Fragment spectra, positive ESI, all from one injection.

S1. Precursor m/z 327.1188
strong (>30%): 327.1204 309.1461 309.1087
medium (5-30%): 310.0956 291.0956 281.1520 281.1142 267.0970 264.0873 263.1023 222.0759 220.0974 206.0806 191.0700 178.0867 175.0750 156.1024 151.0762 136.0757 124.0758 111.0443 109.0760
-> Precursor loses H2O to 309.1087, CH2O2 to 281.1142, C2H4O2 to 267.0970, CH2O2 + H2O to 263.1023. Ion C14H19N2O7+, likely [M+H]+ of C14H18N2O7; structure open. A better scan would help confirm this. Retention time: 67 s.
Ranked candidates for C14H18N2O7 [M+H]+: 24% Humilixanthin, O=C(O)C1=CC(=CC=NC(CCCO)C(=O)O)CC(C(=O)O)N1; 76% none of these

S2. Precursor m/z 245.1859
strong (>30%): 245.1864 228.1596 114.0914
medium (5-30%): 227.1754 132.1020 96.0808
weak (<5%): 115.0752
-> Precursor loses NH3 to 228.1596, H2O to 227.1754. Likely N-(6-aminohexanoyl)-6-aminohexanoic acid, NCCCCCC(=O)NCCCCCC(=O)O (C12H24N2O3, [M+H]+). Class: Fatty Acyls. Retention time: 141 s.
Ranked candidates for C12H24N2O3 [M+H]+: 74% N-(6-aminohexanoyl)-6-aminohexanoic acid, NCCCCCC(=O)NCCCCCC(=O)O; 26% none of these

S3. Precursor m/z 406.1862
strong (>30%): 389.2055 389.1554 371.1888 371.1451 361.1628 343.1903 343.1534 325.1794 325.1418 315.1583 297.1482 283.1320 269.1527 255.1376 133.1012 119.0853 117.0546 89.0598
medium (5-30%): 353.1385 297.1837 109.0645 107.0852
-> Ion formula probably C21H28NO7+. Retention time: 382 s.

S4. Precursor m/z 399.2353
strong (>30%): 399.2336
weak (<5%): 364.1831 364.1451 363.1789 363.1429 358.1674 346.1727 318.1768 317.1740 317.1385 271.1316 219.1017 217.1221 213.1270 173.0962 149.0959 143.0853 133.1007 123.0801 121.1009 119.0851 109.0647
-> Ion formula probably C17H31N6O5+. Possibly formed in the source. Retention time: 380 s.

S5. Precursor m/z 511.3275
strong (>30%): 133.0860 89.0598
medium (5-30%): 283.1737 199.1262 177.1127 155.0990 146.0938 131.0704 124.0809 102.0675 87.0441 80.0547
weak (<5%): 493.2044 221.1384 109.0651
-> Small ions: 133.0860 C6H13O3+, 89.0598 C4H9O2+, 87.0441 C4H7O2+. Often a marker: 133.0860 (polyethylene glycol unit), 89.0598 (polyethylene glycol unit); isomers are possible. Ranked ion formulas (unconfirmed): C28H47O8+, score 0.16. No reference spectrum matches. Retention time: 337 s.

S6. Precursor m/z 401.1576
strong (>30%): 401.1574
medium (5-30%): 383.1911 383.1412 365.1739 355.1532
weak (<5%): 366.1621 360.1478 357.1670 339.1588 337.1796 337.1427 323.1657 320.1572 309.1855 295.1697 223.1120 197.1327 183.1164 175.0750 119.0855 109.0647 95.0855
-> Precursor loses CO2 to 357.1670, CH2O2 to 355.1532, CH2O2 + H2O to 337.1427. Ion formula probably C20H26NaO7+. This ion alone may not settle the call. Retention time: 394 s.

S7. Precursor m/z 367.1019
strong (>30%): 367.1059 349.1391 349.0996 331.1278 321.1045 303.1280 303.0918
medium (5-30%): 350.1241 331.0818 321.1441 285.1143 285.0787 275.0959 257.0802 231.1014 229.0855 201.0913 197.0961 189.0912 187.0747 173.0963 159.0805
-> Likely calcium adduct ion: CaC15H23N2O4S+. Retention time: 146 s.

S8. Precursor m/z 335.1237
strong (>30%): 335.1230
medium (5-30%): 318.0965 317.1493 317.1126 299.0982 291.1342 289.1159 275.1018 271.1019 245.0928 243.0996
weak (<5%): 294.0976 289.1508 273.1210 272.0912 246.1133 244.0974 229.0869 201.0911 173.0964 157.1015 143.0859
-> Precursor loses NH3 to 318.0965, H2O to 317.1126, CO2 to 291.1342, C2H4O2 to 275.1018. Ion formula probably C16H19N2O6+. This ion alone may not settle the call. Retention time: 161 s.

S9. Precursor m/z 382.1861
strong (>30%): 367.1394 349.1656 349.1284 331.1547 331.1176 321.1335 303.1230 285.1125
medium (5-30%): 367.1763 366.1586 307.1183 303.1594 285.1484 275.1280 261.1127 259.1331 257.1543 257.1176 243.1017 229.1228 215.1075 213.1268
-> Ion formula probably C19H28NO7+. Retention time: 282 s.

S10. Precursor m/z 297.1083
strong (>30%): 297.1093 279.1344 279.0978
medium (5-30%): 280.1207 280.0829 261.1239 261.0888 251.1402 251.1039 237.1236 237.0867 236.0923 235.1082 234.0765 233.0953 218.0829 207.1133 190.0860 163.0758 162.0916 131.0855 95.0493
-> Precursor loses NH3 to 280.0829, H2O to 279.0978, CH2O2 to 251.1039, C2H4O2 to 237.0867. Ion formula C13H17N2O6+; adduct and structure open. Retention time: 79 s.

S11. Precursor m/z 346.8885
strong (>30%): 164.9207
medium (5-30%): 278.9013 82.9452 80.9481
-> Likely inorganic or metal-containing ion. Retention time: 38 s.

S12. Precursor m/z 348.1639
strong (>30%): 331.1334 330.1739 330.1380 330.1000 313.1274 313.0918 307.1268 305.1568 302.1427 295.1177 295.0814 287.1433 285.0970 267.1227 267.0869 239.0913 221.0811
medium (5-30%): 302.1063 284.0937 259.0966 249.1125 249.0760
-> Precursor loses H2O + NH3 to 313.1274. Ion formula probably C13H27NNaO8+. This ion alone may not settle the call. Retention time: 196 s.

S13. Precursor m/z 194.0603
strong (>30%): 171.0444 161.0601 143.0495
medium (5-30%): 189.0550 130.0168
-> Likely calcium adduct ion: CaC7H12N3O+. Retention time: 51 s.

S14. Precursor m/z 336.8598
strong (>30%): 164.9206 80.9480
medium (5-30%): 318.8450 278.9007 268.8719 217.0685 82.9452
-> Likely inorganic or metal-containing ion. Retention time: 47 s.

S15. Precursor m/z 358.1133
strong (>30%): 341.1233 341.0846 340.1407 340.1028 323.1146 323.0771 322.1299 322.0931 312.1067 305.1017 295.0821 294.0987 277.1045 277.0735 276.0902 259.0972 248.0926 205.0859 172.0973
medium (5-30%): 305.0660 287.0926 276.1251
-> Precursor loses H2O to 340.1028, H2O + NH3 to 323.0771, 2 H2O to 322.0931. Ion formula probably C15H20NO9+. Retention time: 139 s.

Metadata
Source given for the study: environmental samples
MS platform: Q Exactive
Preparation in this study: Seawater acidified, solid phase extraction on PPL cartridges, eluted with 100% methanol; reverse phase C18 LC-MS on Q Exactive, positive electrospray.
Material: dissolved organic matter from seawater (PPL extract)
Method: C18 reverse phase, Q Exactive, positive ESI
Extract: solid phase extraction (PPL), methanol
Title: Lab ETNP 2017 and 2018
